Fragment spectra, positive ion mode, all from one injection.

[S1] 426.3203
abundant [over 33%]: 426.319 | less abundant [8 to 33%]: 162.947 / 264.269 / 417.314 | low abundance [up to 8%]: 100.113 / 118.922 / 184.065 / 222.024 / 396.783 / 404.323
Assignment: Precursor loses C6H10O5 to 264.269. Fragments with one fitting formula: 100.113 C6H14N+. RT = 7.7 min

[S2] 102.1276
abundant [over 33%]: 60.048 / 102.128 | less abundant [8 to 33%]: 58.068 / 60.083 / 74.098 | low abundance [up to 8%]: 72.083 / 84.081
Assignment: Ion formula probably C6H16N+. Much of the strong signal is not assigned to this ion. RT = 7.8 min

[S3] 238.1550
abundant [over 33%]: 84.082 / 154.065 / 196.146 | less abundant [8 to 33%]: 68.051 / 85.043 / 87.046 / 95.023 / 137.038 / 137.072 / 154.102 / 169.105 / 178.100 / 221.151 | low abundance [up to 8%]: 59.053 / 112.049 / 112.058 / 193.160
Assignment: Ion formula probably C12H20N3O2+. A better scan would help confirm this. (p = 0.73). RT = 7.8 min.
Peaks: m/z 84.082 C5H10N+ loss of C7H10N2O2 | m/z 178.100 C11H14O2+• | m/z 196.146 C10H18N3O+ loss of C2H2O | m/z 221.151 C12H19N3O+•

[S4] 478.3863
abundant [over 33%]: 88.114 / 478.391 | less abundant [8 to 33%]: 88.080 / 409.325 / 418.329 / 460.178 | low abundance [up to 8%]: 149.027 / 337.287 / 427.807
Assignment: Ion formula probably C29H52NO4+. A better scan would help confirm this. RT = 7.8 min

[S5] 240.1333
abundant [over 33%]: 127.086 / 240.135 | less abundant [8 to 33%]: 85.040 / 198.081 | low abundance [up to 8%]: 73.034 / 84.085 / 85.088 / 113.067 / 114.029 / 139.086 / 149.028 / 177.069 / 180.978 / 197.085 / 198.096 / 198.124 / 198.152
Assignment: Ion formula probably C11H18N3O3+. (p = 0.59). RT = 7.9 min.
Peaks: m/z 85.040 C3H5N2O+ loss of C8H13NO2 | m/z 114.029 C3H4N3O2+ loss of C8H14O | m/z 127.086 C6H11N2O+ loss of C5H7NO2 | m/z 139.086 C7H11N2O+ loss of C4H7NO2 | m/z 198.124 C9H16N3O2+ loss of C2H2O | m/z 240.135 precursor

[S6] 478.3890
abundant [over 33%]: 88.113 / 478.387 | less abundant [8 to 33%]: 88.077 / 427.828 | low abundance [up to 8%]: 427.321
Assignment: Ion formula probably C29H52NO4+. A better scan would help confirm this. RT = 8.1 min

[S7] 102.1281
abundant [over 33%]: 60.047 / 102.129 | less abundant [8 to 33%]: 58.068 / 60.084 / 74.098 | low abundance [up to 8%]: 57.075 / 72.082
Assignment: Ion formula probably C6H16N+. RT = 8.2 min

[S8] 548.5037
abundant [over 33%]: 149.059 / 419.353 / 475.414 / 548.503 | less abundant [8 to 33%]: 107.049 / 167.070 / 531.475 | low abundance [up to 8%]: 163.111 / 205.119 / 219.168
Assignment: [M+NH4]+ of C35H62O3; probably Irganox 1076, CCCCCCCCCCCCCCCCCCOC(=O)CCc1cc(C(C)(C)C)c(O)c(C(C)(C)C)c1 or a near isomer. (p = 0.87). RT = 8.3 min.
Peaks: m/z 107.049 C7H7O+ | m/z 149.059 C9H9O2+ | m/z 167.070 C9H11O3+ | m/z 419.353 C27H47O3+ loss of C8H19N | m/z 475.414 C31H55O3+ loss of C4H11N | m/z 531.475 C35H63O3+ loss of NH3 | m/z 548.503 precursor
Possible structures for C35H62O3 [M+NH4]+ (probability): Irganox 1076, CCCCCCCCCCCCCCCCCCOC(=O)CCc1cc(C(C)(C)C)c(O)c(C(C)(C)C)c1 (39%) | octadecyl 3-(2,3-ditert-butyl-4-hydroxyphenyl)propanoate, CCCCCCCCCCCCCCCCCCOC(=O)CCc1ccc(O)c(C(C)(C)C)c1C(C)(C)C (3%) | other (58%)

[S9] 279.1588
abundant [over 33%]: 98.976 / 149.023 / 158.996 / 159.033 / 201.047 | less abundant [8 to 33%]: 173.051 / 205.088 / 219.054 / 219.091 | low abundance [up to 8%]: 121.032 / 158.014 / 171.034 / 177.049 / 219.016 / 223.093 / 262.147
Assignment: Likely calcium adduct ion: CaC10H27N2O4+. (p = 0.73). RT = 8.3 min

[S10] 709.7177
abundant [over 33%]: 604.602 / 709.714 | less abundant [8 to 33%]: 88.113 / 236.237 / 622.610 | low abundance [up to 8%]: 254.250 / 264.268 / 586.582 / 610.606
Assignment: Ranked ion formulas (unconfirmed): C45H93N2O3+, score 0.09. Fragments with one fitting formula: 88.113 C5H14N+. RT = 8.5 min

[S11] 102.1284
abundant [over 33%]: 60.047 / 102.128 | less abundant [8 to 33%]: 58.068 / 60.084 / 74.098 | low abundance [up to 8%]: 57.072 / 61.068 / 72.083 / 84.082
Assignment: Ion formula probably C6H16N+. RT = 8.6 min

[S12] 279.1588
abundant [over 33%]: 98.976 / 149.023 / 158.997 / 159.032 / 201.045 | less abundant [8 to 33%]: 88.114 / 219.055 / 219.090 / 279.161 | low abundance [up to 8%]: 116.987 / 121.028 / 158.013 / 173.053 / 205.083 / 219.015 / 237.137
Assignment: Likely calcium adduct ion: CaC10H27N2O4+. (p = 0.73). RT = 11.1 min

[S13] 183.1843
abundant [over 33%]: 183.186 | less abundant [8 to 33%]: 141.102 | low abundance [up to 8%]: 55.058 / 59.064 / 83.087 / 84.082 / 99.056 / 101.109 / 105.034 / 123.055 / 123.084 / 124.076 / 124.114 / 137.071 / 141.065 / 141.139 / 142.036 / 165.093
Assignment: Fragments with one fitting formula: 141.139 C8H17N2+. RT = 15.2 min

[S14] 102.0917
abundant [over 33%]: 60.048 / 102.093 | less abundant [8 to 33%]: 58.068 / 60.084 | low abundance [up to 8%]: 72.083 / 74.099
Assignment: Ion formula probably C5H12NO+. RT = 18.0 min

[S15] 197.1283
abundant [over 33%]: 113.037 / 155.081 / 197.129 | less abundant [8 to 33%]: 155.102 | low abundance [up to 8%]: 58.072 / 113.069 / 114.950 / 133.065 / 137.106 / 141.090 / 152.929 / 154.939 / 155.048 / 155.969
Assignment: The ion is C10H17N2O2+. A better scan would help confirm this. RT = 18.0 min

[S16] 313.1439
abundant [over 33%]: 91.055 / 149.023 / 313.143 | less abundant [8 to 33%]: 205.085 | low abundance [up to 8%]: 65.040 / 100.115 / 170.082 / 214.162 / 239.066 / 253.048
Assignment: [M+H]+ of C19H20O4; probably Benzyl butyl phthalate, CCCCOC(=O)c1ccccc1C(=O)OCc1ccccc1 or a near isomer. A better scan would help confirm this. (p = 0.80). RT = 18.1 min.
Peaks: m/z 91.055 C7H7+ | m/z 149.023 C8H5O3+ loss of C11H16O | m/z 313.143 precursor
Possible structures for C19H20O4 [M+H]+ (probability): Benzyl butyl phthalate, CCCCOC(=O)c1ccccc1C(=O)OCc1ccccc1 (80%) | other (20%)

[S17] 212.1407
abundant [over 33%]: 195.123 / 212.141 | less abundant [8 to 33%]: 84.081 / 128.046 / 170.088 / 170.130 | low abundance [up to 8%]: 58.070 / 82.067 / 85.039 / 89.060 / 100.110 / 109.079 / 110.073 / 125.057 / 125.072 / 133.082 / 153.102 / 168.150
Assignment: Precursor loses C2H2O to 170.130. Fragments with one fitting formula: 125.072 C6H9N2O+, 89.060 C4H9O2+, 85.039 C3H5N2O+, 84.081 C5H10N+. Commonly read as 84.081 (lysine or pipecolate immonium), though other structures fit. RT = 18.2 min

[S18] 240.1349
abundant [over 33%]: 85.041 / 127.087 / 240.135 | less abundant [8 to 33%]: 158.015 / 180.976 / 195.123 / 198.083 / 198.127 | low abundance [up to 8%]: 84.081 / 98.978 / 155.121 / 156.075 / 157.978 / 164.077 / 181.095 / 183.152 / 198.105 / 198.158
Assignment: Fragments with one fitting formula: 127.087 C6H11N2O+, 84.081 C5H10N+. RT = 18.2 min

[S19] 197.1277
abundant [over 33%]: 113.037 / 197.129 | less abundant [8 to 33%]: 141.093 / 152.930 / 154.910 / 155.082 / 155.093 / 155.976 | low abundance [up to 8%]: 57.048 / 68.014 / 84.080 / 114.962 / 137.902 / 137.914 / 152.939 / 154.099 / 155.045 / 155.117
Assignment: Ion formula probably C10H17N2O2+. A better scan would help confirm this. RT = 18.3 min

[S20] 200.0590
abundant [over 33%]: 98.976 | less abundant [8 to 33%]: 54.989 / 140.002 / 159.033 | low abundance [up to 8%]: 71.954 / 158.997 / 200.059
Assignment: Likely calcium adduct ion: CaC7H14NO3+. (p = 0.58). RT = 18.3 min

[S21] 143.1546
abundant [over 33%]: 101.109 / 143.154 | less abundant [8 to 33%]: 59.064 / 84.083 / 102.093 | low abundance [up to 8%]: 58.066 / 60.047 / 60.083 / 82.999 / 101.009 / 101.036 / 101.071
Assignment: Ion formula probably C8H19N2+. This spectrum alone may not be enough to confirm it. RT = 18.3 min

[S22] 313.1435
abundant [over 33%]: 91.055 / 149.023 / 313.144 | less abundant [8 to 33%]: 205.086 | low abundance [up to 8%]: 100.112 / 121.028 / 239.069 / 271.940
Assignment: [M+H]+ of C19H20O4; probably Benzyl butyl phthalate, CCCCOC(=O)c1ccccc1C(=O)OCc1ccccc1 or a near isomer. (p = 0.81). RT = 18.4 min.
Peaks: m/z 91.055 C7H7+ | m/z 149.023 C8H5O3+ loss of C11H16O | m/z 205.086 C12H13O3+ loss of C7H8O | m/z 313.144 precursor
Possible structures for C19H20O4 [M+H]+ (probability): Benzyl butyl phthalate, CCCCOC(=O)c1ccccc1C(=O)OCc1ccccc1 (45%) | other (55%)

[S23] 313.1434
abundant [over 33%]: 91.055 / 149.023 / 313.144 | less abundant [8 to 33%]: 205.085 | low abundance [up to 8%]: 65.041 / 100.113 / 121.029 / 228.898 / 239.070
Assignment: [M+H]+ of C19H20O4; probably Benzyl butyl phthalate, CCCCOC(=O)c1ccccc1C(=O)OCc1ccccc1 or a near isomer. (p = 0.81). RT = 18.6 min.
Peaks: m/z 91.055 C7H7+ | m/z 149.023 C8H5O3+ loss of C11H16O | m/z 205.085 C12H13O3+ loss of C7H8O | m/z 239.070 C15H11O3+ loss of C4H10O | m/z 313.144 precursor
Possible structures for C19H20O4 [M+H]+ (probability): Benzyl butyl phthalate, CCCCOC(=O)c1ccccc1C(=O)OCc1ccccc1 (45%) | other (55%)

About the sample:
Sample origin: Homo sapiens
Treatment: peak exercise
Clinical group: scleroderma, high risk, borderline pulmonary pressures
Method: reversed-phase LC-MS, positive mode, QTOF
Material: plasma
Dataset: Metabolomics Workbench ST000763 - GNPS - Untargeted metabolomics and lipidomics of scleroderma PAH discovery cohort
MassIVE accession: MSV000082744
